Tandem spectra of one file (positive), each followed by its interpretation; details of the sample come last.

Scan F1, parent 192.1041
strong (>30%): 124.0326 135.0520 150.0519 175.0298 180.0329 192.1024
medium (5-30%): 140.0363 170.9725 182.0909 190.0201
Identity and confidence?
Tentative composition C11H14NO2+. This scan alone may not settle the call. Much of the strong signal is not assigned to this ion. Retention time: 153 s.

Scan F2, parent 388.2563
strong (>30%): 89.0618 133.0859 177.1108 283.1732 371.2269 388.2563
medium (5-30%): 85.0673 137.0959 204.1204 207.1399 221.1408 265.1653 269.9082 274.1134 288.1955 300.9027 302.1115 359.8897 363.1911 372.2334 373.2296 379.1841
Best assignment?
Tentative composition C16H38NO9+. Much of the strong signal is not assigned to this ion. Retention time: 156 s.

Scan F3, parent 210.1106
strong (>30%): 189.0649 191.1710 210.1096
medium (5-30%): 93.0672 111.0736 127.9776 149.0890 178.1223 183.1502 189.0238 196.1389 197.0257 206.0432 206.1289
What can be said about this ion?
Tentative composition C9H17NNaO3+. This ion alone may not settle the call. Much of the strong signal is not assigned to this ion. Retention time: 158 s.

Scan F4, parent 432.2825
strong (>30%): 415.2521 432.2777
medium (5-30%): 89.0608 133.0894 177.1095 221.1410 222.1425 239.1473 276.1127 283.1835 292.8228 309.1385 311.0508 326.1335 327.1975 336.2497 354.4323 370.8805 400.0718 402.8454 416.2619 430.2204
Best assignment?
Tentative composition C18H42NO10+. The call may need more than this one scan. Estimated probability 0.74. Retention time: 163 s.
Assigned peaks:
432.2777: C18H42NO10+ precursor
415.2521: C18H39O10+ (NH3 lost)
239.1473: C10H23O6+
221.1410: C13H19NO2+•

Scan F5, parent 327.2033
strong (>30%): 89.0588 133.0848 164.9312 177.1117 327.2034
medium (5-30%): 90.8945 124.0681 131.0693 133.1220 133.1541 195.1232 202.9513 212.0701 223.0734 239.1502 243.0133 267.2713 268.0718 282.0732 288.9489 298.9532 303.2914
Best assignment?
Tentatively heptaethylene glycol, OCCOCCOCCOCCOCCOCCOCCO (C14H30O8, [M+H]+). Retention time: 145 s.

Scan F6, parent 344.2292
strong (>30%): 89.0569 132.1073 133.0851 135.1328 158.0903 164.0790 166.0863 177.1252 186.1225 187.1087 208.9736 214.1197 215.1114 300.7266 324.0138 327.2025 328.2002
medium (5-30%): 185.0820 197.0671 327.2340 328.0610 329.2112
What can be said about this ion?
Tentative composition C14H34NO8+. This ion alone may not settle the call. Much of the strong signal is not assigned to this ion. Retention time: 147 s.

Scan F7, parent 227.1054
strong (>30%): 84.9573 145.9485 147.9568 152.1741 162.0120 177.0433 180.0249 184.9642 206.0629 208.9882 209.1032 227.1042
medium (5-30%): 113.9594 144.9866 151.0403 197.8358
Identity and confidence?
Tentative composition C10H15N2O4+. This scan alone may not settle the call. Much of the strong signal is not assigned to this ion. Retention time: 161 s.

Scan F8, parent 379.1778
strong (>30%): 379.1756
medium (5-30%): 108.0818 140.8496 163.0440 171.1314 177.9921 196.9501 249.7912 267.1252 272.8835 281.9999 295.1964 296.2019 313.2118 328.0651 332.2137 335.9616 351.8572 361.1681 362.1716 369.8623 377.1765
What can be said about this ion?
Tentative composition C20H27O7+. Retention time: 162 s.

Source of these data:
Organism or sample type: Homo sapiens
Mass spectrometer: maXis
Extract: ethanol-water (1:1)
Clinical group: healthy
Method: C18 reverse phase, ESI positive, maXis
Material: hand skin swab
Study: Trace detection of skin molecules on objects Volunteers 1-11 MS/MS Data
